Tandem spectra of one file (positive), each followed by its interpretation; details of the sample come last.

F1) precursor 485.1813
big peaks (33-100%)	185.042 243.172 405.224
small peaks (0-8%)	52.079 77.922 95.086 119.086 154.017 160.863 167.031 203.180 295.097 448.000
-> Neutral losses: SO3 to 405.224. Low-mass fragments fit 95.086 C7H11+. It comes off at 6.0 min.

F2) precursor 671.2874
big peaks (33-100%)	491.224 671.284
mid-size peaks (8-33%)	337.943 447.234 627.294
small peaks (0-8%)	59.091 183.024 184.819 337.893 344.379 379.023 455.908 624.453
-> Ion formula probably C32H47O15+. This scan alone may not settle the call. It comes off at 5.2 min.

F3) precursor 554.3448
big peaks (33-100%)	104.107 [C5H14NO+] 184.073 [C5H15NO4P+] 554.345 [C26H53NO9P+ precursor]
mid-size peaks (8-33%)	536.335 [C26H51NO8P+ loss of H2O]
small peaks (0-8%)	86.097 [C5H12N+]
-> A weak lead: PC 18:0;O, C26H52NO9P, [M+H]+. Confidence 0.93. It comes off at 6.1 min.

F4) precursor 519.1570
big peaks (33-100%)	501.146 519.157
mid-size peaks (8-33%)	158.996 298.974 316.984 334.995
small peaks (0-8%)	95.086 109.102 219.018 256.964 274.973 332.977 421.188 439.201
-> Neutral losses: H2O to 501.146. Low-mass fragments fit 109.102 C8H13+. It comes off at 6.0 min.

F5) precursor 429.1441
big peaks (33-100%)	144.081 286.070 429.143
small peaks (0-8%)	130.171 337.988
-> Low-mass fragments fit 144.081 C10H10N+. Tentative formulas, best first: C25H21N2O5+ (69% of fragment height); C17H25N4O7S+ (76% of fragment height). It comes off at 5.7 min.

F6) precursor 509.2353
big peaks (33-100%)	465.245 [C23H38NaO8+ loss of CO2] 491.224 [C24H36NaO9+ loss of H2O] 509.235 [C24H38NaO10+ precursor]
mid-size peaks (8-33%)	337.937 423.233 447.236 [C23H36NaO7+ loss of CH2O3]
small peaks (0-8%)	121.942 314.325 337.901 337.991 379.171 [C18H28NaO7+] 477.138
-> Ion C24H38NaO10+, likely [M+Na]+ of C24H38O10; structure open. Confidence 0.74. It comes off at 6.1 min.

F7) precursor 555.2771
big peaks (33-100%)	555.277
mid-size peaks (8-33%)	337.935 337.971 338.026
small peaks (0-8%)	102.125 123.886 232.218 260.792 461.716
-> Ion formula probably C26H44NaO11+. This scan alone may not settle the call. It comes off at 5.6 min.

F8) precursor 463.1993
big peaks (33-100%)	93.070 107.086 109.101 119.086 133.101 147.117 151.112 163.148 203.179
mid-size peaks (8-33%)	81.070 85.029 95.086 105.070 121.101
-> Tentative formulas, best first: C21H35O9S+ (100% of fragment height). Under C21H35O9S+: assigned ions: 203.179 C15H23+, 163.148 C12H19+, 151.112 C10H15O+, 147.117 C11H15+, 133.101 C10H13+, 121.101 C9H13+, 119.086 C9H11+, 109.101 C8H13+, 107.086 C8H11+, 105.070 C8H9+, 95.086 C7H11+, 93.070 C7H9+, 85.029 C4H5O2+, 81.070 C6H9+. It comes off at 6.0 min.

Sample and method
Organism: Malvaviscus arboreus
Instrument: Orbitrap Fusion
Material: flower
Setting: botanical garden, adult live plants
Study: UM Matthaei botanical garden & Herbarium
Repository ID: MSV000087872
